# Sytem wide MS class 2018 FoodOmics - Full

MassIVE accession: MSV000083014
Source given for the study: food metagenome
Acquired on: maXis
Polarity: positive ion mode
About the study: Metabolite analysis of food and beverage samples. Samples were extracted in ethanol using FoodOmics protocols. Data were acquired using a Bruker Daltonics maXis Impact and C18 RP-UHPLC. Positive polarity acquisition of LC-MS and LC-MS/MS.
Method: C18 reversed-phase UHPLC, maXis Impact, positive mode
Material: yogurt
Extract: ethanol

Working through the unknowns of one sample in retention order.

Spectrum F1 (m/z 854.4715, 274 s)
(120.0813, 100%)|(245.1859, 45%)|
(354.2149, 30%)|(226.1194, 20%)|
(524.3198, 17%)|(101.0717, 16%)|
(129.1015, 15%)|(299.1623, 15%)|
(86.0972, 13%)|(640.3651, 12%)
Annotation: Small ions: 120.0813 C8H10N+. Often a marker: 120.0813 (phenylalanine immonium); isomers are possible. No formula scored well. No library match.

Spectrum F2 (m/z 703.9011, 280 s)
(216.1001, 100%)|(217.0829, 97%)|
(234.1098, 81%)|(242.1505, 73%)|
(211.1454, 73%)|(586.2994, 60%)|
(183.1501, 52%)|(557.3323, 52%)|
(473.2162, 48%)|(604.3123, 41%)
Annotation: No formula scored well. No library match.

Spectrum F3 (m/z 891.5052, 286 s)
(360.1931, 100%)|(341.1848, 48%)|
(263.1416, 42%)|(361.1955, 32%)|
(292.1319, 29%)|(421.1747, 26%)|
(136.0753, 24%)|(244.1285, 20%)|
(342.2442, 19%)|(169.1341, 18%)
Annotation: Small ions: 169.1341 C9H17N2O+, 136.0753 C8H10NO+. Often a marker: 136.0753 (tyrosine immonium); isomers are possible. No formula scored well. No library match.

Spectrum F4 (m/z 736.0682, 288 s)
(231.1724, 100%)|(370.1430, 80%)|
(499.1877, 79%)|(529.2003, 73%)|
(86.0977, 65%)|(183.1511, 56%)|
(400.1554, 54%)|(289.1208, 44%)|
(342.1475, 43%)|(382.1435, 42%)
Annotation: No formula scored well. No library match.

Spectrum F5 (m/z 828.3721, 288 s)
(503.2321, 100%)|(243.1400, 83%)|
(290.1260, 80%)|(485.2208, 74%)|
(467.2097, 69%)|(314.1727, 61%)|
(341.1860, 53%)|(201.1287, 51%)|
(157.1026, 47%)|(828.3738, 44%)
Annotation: No formula scored well. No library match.

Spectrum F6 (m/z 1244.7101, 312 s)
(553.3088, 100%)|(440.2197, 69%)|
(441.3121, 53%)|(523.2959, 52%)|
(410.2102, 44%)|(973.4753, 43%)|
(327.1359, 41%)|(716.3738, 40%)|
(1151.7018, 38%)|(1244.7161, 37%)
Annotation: No formula scored well. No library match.

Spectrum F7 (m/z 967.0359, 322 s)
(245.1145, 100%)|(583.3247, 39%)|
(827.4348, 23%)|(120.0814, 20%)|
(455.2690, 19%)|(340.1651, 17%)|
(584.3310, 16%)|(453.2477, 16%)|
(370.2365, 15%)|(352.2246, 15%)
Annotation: Small ions: 120.0814 C8H10N+. Often a marker: 120.0814 (phenylalanine immonium); isomers are possible. No formula scored well. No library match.

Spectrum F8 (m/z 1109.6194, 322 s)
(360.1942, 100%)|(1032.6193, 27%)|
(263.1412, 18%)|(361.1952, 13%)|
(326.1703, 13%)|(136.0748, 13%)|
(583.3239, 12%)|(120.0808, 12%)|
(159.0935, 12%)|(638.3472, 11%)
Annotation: Small ions: 120.0808 C8H10N+. No formula scored well. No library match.

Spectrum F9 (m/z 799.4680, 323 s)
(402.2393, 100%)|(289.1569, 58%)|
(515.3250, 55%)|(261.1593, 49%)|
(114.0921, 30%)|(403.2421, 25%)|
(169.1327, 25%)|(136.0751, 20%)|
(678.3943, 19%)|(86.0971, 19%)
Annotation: No formula scored well. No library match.

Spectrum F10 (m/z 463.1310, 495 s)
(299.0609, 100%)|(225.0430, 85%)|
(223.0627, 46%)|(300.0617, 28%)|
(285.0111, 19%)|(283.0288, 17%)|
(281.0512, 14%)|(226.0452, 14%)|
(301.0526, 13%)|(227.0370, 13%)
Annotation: No formula scored well. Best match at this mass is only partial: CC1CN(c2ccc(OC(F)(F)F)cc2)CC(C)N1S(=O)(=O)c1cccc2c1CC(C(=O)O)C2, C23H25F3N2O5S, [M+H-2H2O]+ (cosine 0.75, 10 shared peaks).
